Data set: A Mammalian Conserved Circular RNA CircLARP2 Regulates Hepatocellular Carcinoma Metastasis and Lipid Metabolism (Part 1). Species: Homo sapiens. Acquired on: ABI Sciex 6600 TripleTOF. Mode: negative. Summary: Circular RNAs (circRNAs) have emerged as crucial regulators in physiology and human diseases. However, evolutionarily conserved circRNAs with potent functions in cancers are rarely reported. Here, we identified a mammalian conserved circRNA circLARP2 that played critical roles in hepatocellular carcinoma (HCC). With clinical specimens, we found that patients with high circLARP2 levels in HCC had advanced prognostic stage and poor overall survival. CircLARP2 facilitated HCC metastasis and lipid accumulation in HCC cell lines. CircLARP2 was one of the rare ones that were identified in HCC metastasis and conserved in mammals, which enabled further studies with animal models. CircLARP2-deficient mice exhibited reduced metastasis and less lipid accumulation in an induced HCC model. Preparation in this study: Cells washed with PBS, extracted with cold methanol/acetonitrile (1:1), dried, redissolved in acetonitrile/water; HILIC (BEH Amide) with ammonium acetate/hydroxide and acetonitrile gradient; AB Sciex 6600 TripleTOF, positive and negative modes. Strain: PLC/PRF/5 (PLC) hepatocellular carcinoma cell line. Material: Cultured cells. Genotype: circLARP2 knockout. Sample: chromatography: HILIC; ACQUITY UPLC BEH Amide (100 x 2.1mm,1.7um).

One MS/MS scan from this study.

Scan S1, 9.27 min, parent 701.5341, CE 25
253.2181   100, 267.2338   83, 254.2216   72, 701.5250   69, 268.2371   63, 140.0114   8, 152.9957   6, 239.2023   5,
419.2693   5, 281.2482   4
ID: Likely the lipid PE O-34:2 (C39H76NO7P, [M-H]-). What was isolated is the M+1 isotope of that ion. The spectrum may be mixed.
